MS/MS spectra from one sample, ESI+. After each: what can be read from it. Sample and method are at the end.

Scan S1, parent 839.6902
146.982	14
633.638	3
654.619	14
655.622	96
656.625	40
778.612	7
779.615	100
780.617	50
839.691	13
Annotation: Best ion formula, uncertain: C47H95N2NaO6P+. What was isolated is the M+2 isotope of that ion. Elutes at 1467 s.

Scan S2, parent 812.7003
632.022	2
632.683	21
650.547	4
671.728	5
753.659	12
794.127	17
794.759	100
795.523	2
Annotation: Best ion formula, uncertain: C48H94NO8+. A better scan would help confirm this. Much of the strong signal is not assigned to this ion. Elutes at 1473 s.

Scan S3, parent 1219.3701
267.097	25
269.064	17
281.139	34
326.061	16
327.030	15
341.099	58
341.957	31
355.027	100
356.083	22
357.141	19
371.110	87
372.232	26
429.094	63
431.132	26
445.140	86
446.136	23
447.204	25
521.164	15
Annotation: Best ion formula, uncertain: C54H68NaO30+. Elutes at 1483 s.

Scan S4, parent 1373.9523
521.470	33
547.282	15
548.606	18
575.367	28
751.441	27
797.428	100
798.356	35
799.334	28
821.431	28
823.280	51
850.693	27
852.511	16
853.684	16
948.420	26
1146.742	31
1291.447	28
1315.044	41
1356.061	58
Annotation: Best ion formula, uncertain: C75H139O17P2+. This ion alone may not settle the call. Much of the strong signal is not assigned to this ion. Elutes at 1480 s.

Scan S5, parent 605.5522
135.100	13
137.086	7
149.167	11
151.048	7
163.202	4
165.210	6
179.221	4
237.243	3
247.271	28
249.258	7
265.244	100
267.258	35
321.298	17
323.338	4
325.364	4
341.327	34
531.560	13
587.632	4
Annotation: Best ion formula, uncertain: C39H73O4+. A better scan would help confirm this. Much of the strong signal is not assigned to this ion. Elutes at 1468 s.

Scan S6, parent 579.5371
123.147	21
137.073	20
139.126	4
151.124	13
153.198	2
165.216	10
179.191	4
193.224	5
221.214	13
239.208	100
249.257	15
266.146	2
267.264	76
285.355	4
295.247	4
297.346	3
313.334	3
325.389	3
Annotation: Ion formula C37H71O4+; adduct and structure open. A better scan would help confirm this. Much of the strong signal is not assigned to this ion. Elutes at 1462 s.

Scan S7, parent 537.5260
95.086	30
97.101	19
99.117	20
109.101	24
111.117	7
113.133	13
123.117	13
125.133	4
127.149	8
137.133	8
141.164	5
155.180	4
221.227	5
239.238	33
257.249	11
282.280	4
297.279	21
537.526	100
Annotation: Formula candidates: C35H69O3+ 0.88. Top candidate: [M+H]+ of C35H68O3. If C35H69O3+: fragment formulas: 297.279 C19H37O2+, 257.249 C16H33O2+, 239.238 C16H31O+, 221.227 C16H29+, 155.180 C11H23+, 141.164 C10H21+, 137.133 C10H17+, 127.149 C9H19+, 125.133 C9H17+, 123.117 C9H15+, 113.133 C8H17+, 111.117 C8H15+, 109.101 C8H13+, 99.117 C7H15+, 97.101 C7H13+, 95.086 C7H11+. Elutes at 1462 s.

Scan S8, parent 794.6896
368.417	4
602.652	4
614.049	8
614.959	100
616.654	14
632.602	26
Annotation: Ion formula C48H92NO7+; adduct and structure open. A better scan would help confirm this. Much of the strong signal is not assigned to this ion. Elutes at 1475 s.

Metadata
Organism or sample type: Homo sapiens
Acquired on: LTQ Orbitrap Velos
Preparation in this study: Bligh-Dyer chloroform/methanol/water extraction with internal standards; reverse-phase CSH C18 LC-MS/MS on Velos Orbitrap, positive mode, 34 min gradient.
Time: 48 h
Treatment: GFP plasmid
Strain: HEK293T
Material: cells
Data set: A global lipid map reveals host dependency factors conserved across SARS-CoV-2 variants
